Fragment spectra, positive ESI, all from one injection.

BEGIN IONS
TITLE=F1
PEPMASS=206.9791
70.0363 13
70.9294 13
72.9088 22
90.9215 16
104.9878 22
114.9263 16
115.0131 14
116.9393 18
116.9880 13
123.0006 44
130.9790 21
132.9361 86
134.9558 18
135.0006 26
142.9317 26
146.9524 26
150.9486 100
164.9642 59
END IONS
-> Likely inorganic or metal-containing ion. RT 0.2 min.

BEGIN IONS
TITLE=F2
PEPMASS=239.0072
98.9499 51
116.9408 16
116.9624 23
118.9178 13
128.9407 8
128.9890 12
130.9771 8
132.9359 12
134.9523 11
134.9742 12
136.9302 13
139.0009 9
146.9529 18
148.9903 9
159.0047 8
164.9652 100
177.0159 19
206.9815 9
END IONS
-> Likely inorganic or metal-containing ion. RT 0.3 min.

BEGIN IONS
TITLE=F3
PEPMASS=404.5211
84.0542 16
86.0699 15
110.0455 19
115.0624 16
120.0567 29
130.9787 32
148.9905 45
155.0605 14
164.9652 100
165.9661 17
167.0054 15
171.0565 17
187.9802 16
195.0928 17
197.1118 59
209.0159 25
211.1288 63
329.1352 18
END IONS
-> Likely inorganic or metal-containing ion. A better scan would help confirm this. RT 2.7 min.

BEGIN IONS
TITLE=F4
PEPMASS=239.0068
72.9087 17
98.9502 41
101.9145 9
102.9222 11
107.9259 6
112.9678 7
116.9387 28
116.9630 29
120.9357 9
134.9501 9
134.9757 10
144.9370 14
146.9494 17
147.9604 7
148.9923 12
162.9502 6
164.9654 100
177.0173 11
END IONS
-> Likely inorganic or metal-containing ion. RT 1.0 min.

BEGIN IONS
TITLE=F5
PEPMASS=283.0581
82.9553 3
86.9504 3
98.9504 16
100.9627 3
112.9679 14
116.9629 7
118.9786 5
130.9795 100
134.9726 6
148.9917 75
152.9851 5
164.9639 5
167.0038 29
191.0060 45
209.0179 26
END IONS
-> Likely inorganic or metal-containing ion. RT 1.4 min.

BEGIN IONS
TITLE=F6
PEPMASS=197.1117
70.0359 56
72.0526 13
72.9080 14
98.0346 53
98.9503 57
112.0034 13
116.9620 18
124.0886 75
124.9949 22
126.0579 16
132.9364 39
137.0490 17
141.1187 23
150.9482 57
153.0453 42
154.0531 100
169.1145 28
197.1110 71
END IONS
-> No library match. No confident formula. RT 1.4 min.

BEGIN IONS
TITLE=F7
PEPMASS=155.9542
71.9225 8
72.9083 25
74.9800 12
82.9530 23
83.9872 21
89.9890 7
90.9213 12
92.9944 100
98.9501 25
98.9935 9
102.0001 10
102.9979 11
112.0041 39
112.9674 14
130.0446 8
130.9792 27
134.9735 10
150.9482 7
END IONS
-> Likely inorganic or metal-containing ion. RT 1.0 min.

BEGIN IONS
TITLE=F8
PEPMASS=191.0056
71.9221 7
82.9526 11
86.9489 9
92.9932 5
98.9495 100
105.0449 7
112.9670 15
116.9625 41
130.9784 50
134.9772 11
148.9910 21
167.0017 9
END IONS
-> Likely inorganic or metal-containing ion. RT 0.3 min.

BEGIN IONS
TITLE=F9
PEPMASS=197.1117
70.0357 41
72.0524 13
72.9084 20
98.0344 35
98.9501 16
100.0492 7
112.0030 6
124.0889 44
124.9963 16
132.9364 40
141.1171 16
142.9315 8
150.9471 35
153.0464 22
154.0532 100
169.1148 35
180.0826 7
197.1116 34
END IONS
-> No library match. No confident formula. RT 0.2 min.

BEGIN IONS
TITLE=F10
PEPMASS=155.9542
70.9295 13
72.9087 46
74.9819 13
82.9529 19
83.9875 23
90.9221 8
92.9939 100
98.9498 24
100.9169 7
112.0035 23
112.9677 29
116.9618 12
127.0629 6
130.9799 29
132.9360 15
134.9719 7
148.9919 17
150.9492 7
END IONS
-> Likely inorganic or metal-containing ion. RT 0.4 min.

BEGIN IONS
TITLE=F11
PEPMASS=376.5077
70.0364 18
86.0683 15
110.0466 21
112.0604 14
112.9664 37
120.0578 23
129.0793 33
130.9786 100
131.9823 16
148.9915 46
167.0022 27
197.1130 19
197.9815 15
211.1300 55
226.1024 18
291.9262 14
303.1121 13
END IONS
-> Likely inorganic or metal-containing ion. A better scan would help confirm this. RT 2.5 min.

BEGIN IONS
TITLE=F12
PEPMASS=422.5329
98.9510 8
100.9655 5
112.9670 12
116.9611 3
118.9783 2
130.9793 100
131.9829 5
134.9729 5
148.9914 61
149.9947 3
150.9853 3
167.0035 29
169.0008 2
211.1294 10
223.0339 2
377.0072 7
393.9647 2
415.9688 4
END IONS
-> Likely inorganic or metal-containing ion. RT 0.0 min.

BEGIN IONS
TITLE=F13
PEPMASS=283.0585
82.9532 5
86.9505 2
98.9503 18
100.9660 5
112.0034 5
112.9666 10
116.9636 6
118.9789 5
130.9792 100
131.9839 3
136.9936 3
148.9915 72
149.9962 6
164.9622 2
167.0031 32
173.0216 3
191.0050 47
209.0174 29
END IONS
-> Likely inorganic or metal-containing ion. RT 2.0 min.

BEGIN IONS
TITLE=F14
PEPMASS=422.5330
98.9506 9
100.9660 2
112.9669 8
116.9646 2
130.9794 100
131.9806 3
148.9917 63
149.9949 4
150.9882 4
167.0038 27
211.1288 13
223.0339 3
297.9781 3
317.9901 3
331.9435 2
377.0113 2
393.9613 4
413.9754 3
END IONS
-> Likely inorganic or metal-containing ion. RT 1.8 min.

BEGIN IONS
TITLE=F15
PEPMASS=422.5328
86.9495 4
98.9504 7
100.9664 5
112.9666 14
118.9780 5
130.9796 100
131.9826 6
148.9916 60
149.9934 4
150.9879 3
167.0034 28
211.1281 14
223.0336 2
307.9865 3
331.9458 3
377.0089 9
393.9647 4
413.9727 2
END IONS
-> Likely inorganic or metal-containing ion. RT 0.7 min.

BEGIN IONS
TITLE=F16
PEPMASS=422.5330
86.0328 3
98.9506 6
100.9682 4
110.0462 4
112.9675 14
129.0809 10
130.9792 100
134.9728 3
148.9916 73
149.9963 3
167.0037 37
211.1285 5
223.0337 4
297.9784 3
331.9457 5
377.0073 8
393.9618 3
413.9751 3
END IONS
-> Likely inorganic or metal-containing ion. RT 3.1 min.

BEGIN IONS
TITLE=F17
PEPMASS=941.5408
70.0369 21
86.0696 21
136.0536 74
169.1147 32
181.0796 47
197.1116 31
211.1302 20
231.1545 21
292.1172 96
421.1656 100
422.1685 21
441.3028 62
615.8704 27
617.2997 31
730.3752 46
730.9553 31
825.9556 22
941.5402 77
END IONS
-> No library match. No confident formula. RT 3.6 min.

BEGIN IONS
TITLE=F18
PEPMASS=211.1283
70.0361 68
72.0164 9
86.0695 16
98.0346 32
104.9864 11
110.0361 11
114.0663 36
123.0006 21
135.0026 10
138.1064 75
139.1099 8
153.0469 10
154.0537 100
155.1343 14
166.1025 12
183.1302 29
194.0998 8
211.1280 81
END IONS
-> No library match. No confident formula. RT 0.6 min.

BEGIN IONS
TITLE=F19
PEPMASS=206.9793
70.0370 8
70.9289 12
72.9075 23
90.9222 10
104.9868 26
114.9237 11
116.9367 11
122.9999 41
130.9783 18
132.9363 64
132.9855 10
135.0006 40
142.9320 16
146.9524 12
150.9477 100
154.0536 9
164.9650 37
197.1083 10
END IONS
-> Likely inorganic or metal-containing ion. RT 1.5 min.

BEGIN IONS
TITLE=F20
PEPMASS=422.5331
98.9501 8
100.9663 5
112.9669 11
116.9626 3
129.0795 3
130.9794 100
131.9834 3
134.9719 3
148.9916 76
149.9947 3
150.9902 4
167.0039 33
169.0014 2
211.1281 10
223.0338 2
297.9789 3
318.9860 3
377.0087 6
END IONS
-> Likely inorganic or metal-containing ion. RT 2.5 min.

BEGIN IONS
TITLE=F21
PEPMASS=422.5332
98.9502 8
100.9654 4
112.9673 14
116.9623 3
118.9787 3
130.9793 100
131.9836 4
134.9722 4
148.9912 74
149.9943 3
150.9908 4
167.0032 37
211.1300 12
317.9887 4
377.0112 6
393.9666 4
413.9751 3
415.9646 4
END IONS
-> Likely inorganic or metal-containing ion. RT 1.3 min.

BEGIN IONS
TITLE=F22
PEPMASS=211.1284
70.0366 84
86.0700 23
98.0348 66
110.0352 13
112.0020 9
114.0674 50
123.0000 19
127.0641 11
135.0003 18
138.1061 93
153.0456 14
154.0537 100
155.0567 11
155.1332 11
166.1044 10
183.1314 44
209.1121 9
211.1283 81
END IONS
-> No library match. No confident formula. RT 2.5 min.

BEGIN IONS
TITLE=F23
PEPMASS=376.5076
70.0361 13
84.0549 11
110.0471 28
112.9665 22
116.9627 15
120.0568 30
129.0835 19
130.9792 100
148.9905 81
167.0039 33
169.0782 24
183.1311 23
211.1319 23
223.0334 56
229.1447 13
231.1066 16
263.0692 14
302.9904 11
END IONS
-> Likely inorganic or metal-containing ion. A better scan would help confirm this. RT 3.1 min.

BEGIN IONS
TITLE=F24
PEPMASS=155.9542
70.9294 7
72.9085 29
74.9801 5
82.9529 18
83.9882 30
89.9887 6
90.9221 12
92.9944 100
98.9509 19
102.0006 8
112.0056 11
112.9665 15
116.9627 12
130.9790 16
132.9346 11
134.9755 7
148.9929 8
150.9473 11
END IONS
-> Likely inorganic or metal-containing ion. RT 1.8 min.

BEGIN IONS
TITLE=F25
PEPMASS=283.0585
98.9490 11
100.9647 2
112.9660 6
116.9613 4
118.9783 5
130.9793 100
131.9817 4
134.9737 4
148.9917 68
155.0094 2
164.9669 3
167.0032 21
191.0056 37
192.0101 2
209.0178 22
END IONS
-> Likely inorganic or metal-containing ion. RT 0.8 min.

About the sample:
Source given for the study: Skin microbe isolates
Mass spectrometer: impact HD
Extract: SPE HLB, 100% MeOH elution
Material: culture extract of skin isolate
Setting: human skin isolate
Medium: TSB
Study: Human Skin Microbiome Isolates
